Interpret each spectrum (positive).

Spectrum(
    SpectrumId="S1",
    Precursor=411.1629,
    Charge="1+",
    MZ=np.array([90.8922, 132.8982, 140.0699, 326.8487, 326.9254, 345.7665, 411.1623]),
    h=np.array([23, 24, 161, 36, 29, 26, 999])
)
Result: Composition C18H28NaO9+; not identified further. This ion alone may not settle the call. RT 87 s.

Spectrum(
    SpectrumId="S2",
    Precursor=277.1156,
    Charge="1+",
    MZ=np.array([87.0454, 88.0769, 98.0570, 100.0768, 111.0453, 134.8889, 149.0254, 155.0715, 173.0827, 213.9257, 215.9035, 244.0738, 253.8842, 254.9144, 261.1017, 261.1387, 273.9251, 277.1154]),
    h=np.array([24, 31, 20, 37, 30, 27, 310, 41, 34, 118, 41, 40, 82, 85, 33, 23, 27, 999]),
    label=["C4H7O2+", "C4H10NO+", "C3H9NNaO+", "C5H10NO+", "C6H7O2+", "", "C8H5O3+", "", "C8H13O4+", "", "", "", "", "", "", "", "", "C12H18N2NaO4+ precursor"]
)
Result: [M+Na]+ of C12H18N2O4; a weak lead is Cc1ccc(NC(=O)OCCOCCO)cc1N or something close to it. This ion alone may not settle the call. RT 86 s.

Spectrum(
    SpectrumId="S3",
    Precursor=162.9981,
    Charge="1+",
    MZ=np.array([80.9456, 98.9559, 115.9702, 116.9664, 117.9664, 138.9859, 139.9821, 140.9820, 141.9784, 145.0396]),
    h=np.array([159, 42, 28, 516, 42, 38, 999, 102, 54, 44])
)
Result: Reads as inorganic or metal-containing ion. RT 92 s.

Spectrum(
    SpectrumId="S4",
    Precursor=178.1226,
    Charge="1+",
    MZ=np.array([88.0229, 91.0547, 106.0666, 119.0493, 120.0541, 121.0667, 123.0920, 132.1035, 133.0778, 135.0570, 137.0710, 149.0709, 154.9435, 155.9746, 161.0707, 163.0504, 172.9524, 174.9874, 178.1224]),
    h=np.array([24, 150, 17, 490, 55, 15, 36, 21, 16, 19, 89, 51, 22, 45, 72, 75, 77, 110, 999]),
    label=["", "C7H7+ loss of C4H9NO", "", "C8H7O+ loss of C3H9N", "", "", "", "", "", "", "", "", "", "", "", "", "", "", "C11H16NO+ precursor"]
)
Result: Ion formula probably C11H16NO+. RT 90 s.

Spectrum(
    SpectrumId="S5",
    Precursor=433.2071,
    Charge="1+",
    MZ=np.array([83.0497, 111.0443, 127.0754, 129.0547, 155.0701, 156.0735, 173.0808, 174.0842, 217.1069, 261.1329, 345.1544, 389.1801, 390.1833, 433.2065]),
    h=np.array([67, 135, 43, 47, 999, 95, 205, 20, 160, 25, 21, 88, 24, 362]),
    label=["C5H7O+", "C6H7O2+", "C7H11O2+", "C6H9O3+", "", "", "C8H13O4+", "", "C10H17O5+", "", "", "C18H29O9+ loss of C2H4O", "", "C20H33O10+ precursor"]
)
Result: Tentatively 1,4,7,14,17,20-hexaoxacyclohexacosane-8,13,21,26-tetrone, O=C1CCCCC(=O)OCCOCCOC(=O)CCCCC(=O)OCCOCCO1 (C20H32O10, [M+H]+). RT 89 s.
Structure candidates for C20H32O10 [M+H]+, most likely first: 1,4,7,14,17,20-hexaoxacyclohexacosane-8,13,21,26-tetrone, O=C1CCCCC(=O)OCCOCCOC(=O)CCCCC(=O)OCCOCCO1, p=67%; something else, p=33%

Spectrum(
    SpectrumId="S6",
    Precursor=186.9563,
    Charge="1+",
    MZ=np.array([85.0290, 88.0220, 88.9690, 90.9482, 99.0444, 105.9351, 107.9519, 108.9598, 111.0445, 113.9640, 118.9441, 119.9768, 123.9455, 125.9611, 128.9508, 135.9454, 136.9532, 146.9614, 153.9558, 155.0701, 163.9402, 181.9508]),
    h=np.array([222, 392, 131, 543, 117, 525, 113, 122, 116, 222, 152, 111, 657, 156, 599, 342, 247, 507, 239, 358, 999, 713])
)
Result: Reads as inorganic or metal-containing ion. RT 88 s.

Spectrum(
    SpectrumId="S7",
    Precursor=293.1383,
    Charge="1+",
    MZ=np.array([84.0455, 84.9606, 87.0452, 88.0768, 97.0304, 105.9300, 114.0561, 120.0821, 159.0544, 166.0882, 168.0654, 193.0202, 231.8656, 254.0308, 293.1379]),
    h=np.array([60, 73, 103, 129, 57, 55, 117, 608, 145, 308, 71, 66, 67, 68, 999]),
    label=["C4H6NO+", "", "", "C4H10NO+", "", "", "", "C8H10N+", "", "", "", "", "", "", "C15H18N4NaO+ precursor"]
)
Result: Ion C15H18N4NaO+, likely [M+Na]+ of C15H18N4O; structure open. This ion alone may not settle the call. RT 88 s.

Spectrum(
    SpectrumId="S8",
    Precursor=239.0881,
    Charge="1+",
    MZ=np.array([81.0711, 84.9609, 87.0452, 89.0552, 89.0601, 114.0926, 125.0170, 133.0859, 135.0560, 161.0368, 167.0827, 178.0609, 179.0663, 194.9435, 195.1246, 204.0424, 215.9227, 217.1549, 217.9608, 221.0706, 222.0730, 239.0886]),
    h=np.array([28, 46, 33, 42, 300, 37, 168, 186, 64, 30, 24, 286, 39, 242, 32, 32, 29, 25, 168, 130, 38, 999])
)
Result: Ion formula probably C10H16NaO5+. This ion alone may not settle the call. RT 94 s.

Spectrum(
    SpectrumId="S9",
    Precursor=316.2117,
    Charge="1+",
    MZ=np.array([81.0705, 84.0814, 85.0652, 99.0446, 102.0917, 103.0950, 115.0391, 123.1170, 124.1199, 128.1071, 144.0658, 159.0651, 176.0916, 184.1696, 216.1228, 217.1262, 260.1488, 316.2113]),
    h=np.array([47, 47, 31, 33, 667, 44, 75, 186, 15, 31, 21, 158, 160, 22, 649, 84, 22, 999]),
    label=["C6H9+", "C5H10N+", "C5H9O+", "C5H7O2+", "C5H12NO+", "", "C5H7O3+", "C9H15+", "", "C7H14NO+", "", "C7H11O4+", "C7H14NO4+", "", "C10H18NO4+", "", "", "C16H30NO5+ precursor"]
)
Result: Tentatively COC(=O)CCC(=O)OCCN1C(C)(C)CC(O)CC1(C)C (C16H29NO5, [M+H]+). Likely class: Fatty Acyls. RT 87 s.
Structure candidates for C16H29NO5 [M+H]+, most likely first: COC(=O)CCC(=O)OCCN1C(C)(C)CC(O)CC1(C)C, p=62%; C=C(CC(=O)OC)OOCCN1C(C)(C)CC(O)CC1(C)C, p=7%; COC(=O)CCC(=O)OCCN1C(C)(C)CCC(O)C1(C)C, p=5%; something else, p=26%

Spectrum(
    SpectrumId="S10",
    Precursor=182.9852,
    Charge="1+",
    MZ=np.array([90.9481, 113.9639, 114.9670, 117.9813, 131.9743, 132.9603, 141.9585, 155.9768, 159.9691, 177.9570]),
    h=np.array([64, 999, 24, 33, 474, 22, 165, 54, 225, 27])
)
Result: Reads as inorganic or metal-containing ion. RT 91 s.

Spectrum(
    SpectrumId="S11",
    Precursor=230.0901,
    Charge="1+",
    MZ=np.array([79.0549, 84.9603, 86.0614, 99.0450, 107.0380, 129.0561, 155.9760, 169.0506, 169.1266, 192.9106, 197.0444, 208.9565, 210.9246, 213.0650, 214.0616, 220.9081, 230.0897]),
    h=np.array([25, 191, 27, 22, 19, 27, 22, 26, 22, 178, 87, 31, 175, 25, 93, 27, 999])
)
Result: Composition C10H13N3NaO2+; not identified further. This ion alone may not settle the call. RT 90 s.

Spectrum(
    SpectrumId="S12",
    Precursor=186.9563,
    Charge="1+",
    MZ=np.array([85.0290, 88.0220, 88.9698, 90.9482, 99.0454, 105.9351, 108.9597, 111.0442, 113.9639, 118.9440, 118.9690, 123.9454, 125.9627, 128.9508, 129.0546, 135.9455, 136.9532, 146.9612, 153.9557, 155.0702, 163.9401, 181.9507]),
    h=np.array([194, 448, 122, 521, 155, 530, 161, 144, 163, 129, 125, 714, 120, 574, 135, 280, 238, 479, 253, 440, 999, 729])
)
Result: Reads as inorganic or metal-containing ion. RT 94 s.

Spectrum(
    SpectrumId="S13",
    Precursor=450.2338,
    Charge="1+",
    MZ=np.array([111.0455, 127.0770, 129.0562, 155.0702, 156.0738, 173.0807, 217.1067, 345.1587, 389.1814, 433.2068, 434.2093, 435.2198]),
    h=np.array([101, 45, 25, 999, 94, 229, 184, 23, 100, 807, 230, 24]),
    label=["C6H7O2+", "C7H11O2+", "", "", "", "C8H13O4+", "C10H17O5+", "", "C18H29O9+ loss of C2H7NO", "C20H33O10+ loss of NH3", "", ""]
)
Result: [M+NH4]+ of C20H32O10, probably 1,4,7,14,17,20-hexaoxacyclohexacosane-8,13,21,26-tetrone, O=C1CCCCC(=O)OCCOCCOC(=O)CCCCC(=O)OCCOCCO1. Likely class: Carboxylic acids and derivatives. RT 89 s.
Structure candidates for C20H32O10 [M+NH4]+, most likely first: 1,4,7,14,17,20-hexaoxacyclohexacosane-8,13,21,26-tetrone, O=C1CCCCC(=O)OCCOCCOC(=O)CCCCC(=O)OCCOCCO1, p=74%; something else, p=26%

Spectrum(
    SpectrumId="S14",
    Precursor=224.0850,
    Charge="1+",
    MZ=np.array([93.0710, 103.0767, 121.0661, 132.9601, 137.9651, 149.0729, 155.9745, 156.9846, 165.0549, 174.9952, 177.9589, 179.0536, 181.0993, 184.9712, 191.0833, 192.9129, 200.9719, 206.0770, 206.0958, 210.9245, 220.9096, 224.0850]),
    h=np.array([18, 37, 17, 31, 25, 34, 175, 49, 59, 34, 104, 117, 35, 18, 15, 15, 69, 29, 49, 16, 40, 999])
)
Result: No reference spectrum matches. Formula: undetermined. Fragments with one fitting formula: 93.0710 C7H9+. RT 88 s.

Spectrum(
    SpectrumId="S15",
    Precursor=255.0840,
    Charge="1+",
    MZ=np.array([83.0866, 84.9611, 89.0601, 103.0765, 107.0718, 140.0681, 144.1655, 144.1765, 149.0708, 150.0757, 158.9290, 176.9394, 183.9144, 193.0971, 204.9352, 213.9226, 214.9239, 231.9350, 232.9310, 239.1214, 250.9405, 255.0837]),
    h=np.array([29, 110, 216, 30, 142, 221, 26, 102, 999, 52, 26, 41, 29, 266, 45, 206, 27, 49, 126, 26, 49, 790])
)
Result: Ion formula probably C10H16NaO6+. This ion alone may not settle the call. Much of the strong signal is not assigned to this ion. RT 87 s.

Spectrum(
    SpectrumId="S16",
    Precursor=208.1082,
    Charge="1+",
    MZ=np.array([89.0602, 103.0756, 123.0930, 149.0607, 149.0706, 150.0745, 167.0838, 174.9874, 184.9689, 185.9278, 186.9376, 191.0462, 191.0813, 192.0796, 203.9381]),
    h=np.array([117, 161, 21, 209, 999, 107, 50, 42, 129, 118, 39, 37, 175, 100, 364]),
    label=["", "C5H11O2+", "", "C9H9O2+ loss of CH5N3", "C8H9N2O+ loss of C2H5NO", "", "C8H11N2O2+ loss of C2H3N", "", "", "", "", "", "C10H11N2O2+ loss of NH3", "C9H10N3O2+ loss of CH4", ""]
)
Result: Ion C10H14N3O2+, likely [M+H]+ of C10H13N3O2; structure open. RT 92 s.

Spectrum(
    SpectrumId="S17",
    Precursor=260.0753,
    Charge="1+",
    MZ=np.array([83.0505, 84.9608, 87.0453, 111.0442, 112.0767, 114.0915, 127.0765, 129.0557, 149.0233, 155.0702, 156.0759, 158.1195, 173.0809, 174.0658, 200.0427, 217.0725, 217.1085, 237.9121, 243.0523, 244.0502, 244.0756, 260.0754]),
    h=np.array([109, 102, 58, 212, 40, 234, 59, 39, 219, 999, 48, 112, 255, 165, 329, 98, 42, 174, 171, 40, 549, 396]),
    label=["C5H7O+", "", "C4H7O2+", "C6H7O2+", "C6H10NO+", "", "", "", "", "", "", "", "", "", "C8H7N3NaO2+ loss of CH4N2O", "C8H10N4NaO2+ loss of HNCO", "", "", "C9H8N4NaO3+ loss of NH3", "", "", "C9H11N5NaO3+ precursor"]
)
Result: Ion C9H11N5NaO3+, likely [M+Na]+ of C9H11N5O3; structure open. A better scan would help confirm this. RT 91 s.

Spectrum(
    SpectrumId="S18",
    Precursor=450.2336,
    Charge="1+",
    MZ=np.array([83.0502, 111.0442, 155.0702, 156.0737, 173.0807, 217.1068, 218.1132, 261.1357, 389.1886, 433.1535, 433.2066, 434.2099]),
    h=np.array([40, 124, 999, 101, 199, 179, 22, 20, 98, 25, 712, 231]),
    label=["C5H7O+", "C6H7O2+", "", "", "C8H13O4+", "C10H17O5+", "", "", "", "", "C20H33O10+ loss of NH3", ""]
)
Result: [M+NH4]+ of C20H32O10, probably 1,4,7,14,17,20-hexaoxacyclohexacosane-8,13,21,26-tetrone, O=C1CCCCC(=O)OCCOCCOC(=O)CCCCC(=O)OCCOCCO1. RT 95 s.
Structure candidates for C20H32O10 [M+NH4]+, most likely first: 1,4,7,14,17,20-hexaoxacyclohexacosane-8,13,21,26-tetrone, O=C1CCCCC(=O)OCCOCCOC(=O)CCCCC(=O)OCCOCCO1, p=73%; something else, p=27%

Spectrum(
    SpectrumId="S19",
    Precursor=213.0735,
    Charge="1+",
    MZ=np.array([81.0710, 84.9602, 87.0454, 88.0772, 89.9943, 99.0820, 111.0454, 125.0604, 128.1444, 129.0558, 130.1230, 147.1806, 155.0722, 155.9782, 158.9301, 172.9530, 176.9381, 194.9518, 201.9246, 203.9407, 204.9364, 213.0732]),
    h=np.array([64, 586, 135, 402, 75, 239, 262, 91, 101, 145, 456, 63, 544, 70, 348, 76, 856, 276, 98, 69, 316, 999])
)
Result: Ion formula probably C8H14NaO5+. A better scan would help confirm this. Much of the strong signal is not assigned to this ion. RT 86 s.

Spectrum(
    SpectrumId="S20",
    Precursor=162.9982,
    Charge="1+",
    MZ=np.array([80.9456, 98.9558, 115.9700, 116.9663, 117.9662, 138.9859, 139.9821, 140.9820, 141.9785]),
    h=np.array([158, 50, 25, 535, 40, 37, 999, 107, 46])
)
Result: Reads as inorganic or metal-containing ion. RT 86 s.

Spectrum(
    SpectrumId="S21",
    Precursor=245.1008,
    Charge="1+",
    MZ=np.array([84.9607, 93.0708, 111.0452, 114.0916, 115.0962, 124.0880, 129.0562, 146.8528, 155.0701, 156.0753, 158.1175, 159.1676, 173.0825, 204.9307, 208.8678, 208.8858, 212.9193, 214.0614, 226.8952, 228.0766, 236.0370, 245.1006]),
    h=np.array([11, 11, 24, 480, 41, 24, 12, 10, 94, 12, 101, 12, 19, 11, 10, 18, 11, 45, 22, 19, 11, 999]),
    label=["", "", "C6H7O2+", "C6H12NO+", "", "C6H10N3+", "", "", "", "", "", "", "", "", "", "", "", "C9H9N3NaO2+ loss of CH5N", "", "C10H11N3NaO2+ loss of NH3", "", "C10H14N4NaO2+ precursor"]
)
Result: Ion formula probably C10H14N4NaO2+. A better scan would help confirm this. RT 86 s.

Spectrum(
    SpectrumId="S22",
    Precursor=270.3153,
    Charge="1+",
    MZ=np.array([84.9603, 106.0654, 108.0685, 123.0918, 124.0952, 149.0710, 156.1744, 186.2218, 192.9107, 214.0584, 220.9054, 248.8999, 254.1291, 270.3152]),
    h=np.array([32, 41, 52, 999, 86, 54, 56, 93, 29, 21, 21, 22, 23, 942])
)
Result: Ion formula probably C18H40N+. A better scan would help confirm this. RT 88 s.

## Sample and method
Organism: Homo sapiens
Acquired on: Q Exactive
Study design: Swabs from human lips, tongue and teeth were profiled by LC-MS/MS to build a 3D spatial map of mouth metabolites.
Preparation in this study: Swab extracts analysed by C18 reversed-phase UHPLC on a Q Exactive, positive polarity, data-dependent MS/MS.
Method: C18 RP-UHPLC, Q Exactive, positive mode
Material: mouth swab
Project: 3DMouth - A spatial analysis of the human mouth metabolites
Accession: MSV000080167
